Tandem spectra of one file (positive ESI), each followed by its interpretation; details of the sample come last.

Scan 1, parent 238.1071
high: 220.0968 [C12H14NO3+ (H2O lost)], 238.1071 [C12H16NO4+ (precursor)] | mid: 152.1067 [C9H14NO+ (C3H2O3 lost)], 163.0990 [C10H13NO+•], 164.1062 [C10H14NO+ (C2H2O3 lost)], 166.0862 [C9H12NO2+ (C3H4O2 lost)], 176.1070 [C11H14NO+ (CH2O3 lost)], 192.1013 [C11H14NO2+ (CH2O2 lost)] | low: 55.9490, 151.0984, 194.1170 [C11H16NO2+ (CO2 lost)], 197.2135, 200.1603
Annotation: C12H16NO4+; most likely C12H15NO4 as [M+H]+. No structure assigned. Confidence 0.73. Retention 0.3 min.

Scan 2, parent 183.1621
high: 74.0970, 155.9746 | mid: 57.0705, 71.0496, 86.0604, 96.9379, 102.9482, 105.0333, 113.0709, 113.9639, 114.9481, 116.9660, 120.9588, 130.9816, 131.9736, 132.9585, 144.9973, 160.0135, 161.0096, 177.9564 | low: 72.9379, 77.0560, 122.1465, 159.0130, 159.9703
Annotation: No formula scored well. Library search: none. Retention 0.3 min.

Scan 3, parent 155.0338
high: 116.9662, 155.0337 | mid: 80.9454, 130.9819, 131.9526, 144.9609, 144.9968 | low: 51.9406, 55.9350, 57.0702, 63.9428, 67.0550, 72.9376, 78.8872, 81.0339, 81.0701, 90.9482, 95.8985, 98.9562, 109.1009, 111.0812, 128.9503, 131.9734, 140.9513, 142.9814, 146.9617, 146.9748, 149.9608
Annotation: Likely inorganic or metal-containing ion. Confidence 0.80. Retention 0.3 min.

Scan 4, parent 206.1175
high: 178.0859 [C10H12NO2+ (C2H4 lost)], 206.1174 [C12H16NO2+ (precursor)] | mid: 88.0218, 116.0531 | low: 93.9847, 122.8742, 183.0063, 203.9460
Annotation: C12H16NO2+; most likely C12H15NO2 as [M+H]+. No structure assigned. Confidence 0.78. Retention 0.3 min.

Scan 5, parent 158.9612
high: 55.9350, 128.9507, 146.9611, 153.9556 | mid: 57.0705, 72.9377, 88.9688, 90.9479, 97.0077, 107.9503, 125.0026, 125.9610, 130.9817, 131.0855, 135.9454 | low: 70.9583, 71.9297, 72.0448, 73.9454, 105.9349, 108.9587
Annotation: Likely inorganic or metal-containing ion. Confidence 0.80. Retention 0.4 min.

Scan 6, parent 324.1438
high: 164.1069 [C10H14NO+ (C6H8O5 lost)], 234.1120 [C13H16NO3+ (C3H6O3 lost)], 262.1430 [C15H20NO3+ (CH2O3 lost)] | mid: 188.1065 [C12H14NO+ (C4H8O5 lost)], 190.1216, 206.1170 [C12H16NO2+ (C4H6O4 lost)], 216.1019 [C13H14NO2+ (C3H8O4 lost)], 233.1033, 280.1540 [C15H22NO4+ (CO2 lost)], 324.1439 [C16H22NO6+ (precursor)]
Annotation: Best ion formula, uncertain: C16H22NO6+. Confidence 0.63. Retention 0.4 min.

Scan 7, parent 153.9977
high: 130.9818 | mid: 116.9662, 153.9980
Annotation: Likely inorganic or metal-containing ion. Confidence 0.80. Retention 0.4 min.

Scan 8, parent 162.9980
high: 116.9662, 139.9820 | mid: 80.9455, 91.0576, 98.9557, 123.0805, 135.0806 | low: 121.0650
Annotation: Likely inorganic or metal-containing ion. Confidence 0.80. Retention 0.7 min.

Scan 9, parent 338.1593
high: 216.1020 [C13H14NO2+ (C4H10O4 lost)], 262.1434 [C15H20NO3+ (C2H4O3 lost)] | mid: 170.9706, 188.1063 [C12H14NO+ (C5H10O5 lost)], 189.1145, 190.1216, 206.1167 [C12H16NO2+ (C5H8O4 lost)], 224.9799, 233.1046, 234.1104, 248.1282 [C14H18NO3+ (C3H6O3 lost)], 294.1700 [C16H24NO4+ (CO2 lost)], 338.1591 [C17H24NO6+ (precursor)] | low: 102.9468, 119.9277, 145.0747
Annotation: Best ion formula, uncertain: C17H24NO6+. Confidence 0.85. Retention 0.7 min.

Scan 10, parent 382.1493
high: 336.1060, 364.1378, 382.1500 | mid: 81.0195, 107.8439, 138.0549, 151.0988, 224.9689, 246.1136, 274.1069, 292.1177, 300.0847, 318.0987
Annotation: C18H24NO8+; most likely C18H23NO8 as [M+H]+. No structure assigned. Retention 0.8 min.

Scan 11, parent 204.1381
high: 204.1379 [C13H18NO+ (precursor)] | mid: 176.1063 [C11H14NO+ (C2H4 lost)], 189.1150 [C12H15NO+•] | low: 53.0796, 95.9349
Annotation: C13H18NO+; most likely C13H17NO as [M+H]+. No structure assigned. Confidence 0.89. Retention 0.9 min.
Structure candidates, most likely first: 0.28 COc1cc2c3c(c1)CCCN3CCC2 as [M+H]+ | 0.05 5-Methoxy-1,2,3,3-tetramethyl-3H-indolium, COc1ccc2c(c1)C(C)(C)C(C)=[N+]2C as [M]+ | 0.67 none of these

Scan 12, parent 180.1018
high: 152.1071 [C9H14NO+ (CO lost)], 174.9848, 180.1017 [C10H14NO2+ (precursor)] | mid: 162.0907 [C10H12NO+ (H2O lost)] | low: 69.9575, 69.9850, 93.0850, 174.1167
Annotation: The ion is C10H14NO2+. Confidence 0.91. Retention 1.0 min.

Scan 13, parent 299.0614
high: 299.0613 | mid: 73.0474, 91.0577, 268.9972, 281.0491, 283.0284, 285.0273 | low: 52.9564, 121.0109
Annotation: Likely metal adduct ion. Confidence 0.52. Retention 1.0 min.

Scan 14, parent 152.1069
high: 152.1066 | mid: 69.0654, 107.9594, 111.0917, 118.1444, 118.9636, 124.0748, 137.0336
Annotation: Best ion formula, uncertain: C9H14NO+. Retention 1.1 min.

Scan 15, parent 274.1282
high: 138.0548 [C7H8NO2+ (C5H12O4 lost)], 154.0860 [C8H12NO2+ (C4H8O4 lost)], 196.0962 [C10H14NO3+ (C2H6O3 lost)], 224.0913 [C11H14NO4+ (CH6O2 lost)], 242.1010 | mid: 87.0444 [C4H7O2+ (C8H13NO4 lost)], 96.9119, 126.0912 [C7H12NO+ (C5H8O5 lost)], 150.0908 [C9H12NO+ (C3H8O5 lost)], 178.0852, 200.0918 [C9H14NO4+ (C3H6O2 lost)], 206.0805 [C11H12NO3+ (CH8O3 lost)], 224.9702
Annotation: C12H20NO6+; most likely C12H19NO6 as [M+H]+. No structure assigned. Class: Carboxylic acids and derivatives. Confidence 0.86. Retention 1.2 min.

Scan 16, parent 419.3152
high: 57.0706 [C4H9+], 71.0861 [C5H11+], 85.1016 [C6H13+], 149.0231 [C8H5O3+] | mid: 50.0049, 67.8810, 89.8747, 102.0012, 119.0905, 222.7806, 382.9049
Annotation: C26H43O4+; most likely C26H42O4 as [M+H]+. No structure assigned. Confidence 0.96. Retention 1.2 min.
Structure candidates for C26H42O4 [M+H]+, most likely first: 0.30 Diisononyl phthalate, CC(C)CCCCCCOC(=O)c1ccccc1C(=O)OCCCCCCC(C)C | 0.05 Bis(3,5,5-trimethylhexyl) phthalate, CC(CCOC(=O)c1ccccc1C(=O)OCCC(C)CC(C)(C)C)CC(C)(C)C | 0.03 bis(2,4-dimethylheptyl) benzene-1,2-dicarboxylate, CCCC(C)CC(C)COC(=O)c1ccccc1C(=O)OCC(C)CC(C)CCC | 0.62 none of these

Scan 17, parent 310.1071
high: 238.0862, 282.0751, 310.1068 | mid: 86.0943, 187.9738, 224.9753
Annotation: C18H16NO4+; most likely C18H15NO4 as [M+H]+. No structure assigned. Retention 1.4 min.

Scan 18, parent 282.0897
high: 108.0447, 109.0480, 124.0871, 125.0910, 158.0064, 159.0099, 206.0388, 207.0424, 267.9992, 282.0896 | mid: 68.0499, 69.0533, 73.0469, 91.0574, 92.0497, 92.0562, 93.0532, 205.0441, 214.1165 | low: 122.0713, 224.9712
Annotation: Small ions: 124.0871 C6H10N3+, 108.0447 C6H6NO+, 92.0497 C6H6N+, 68.0499 C4H6N+. No formula scored well. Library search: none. Retention 1.5 min.

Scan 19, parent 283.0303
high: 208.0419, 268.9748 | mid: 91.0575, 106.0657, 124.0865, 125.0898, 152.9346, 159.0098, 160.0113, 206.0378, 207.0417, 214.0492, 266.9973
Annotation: Likely inorganic or metal-containing ion. This scan alone may not settle the call. Confidence 0.78. Retention 1.5 min.

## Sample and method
Instrument: Q Exactive HF
Preparation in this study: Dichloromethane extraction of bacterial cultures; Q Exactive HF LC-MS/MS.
Run type: pooled QC
Dataset: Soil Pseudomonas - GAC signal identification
Tags: pseudomonas, two component system, biocontrol, antifungal
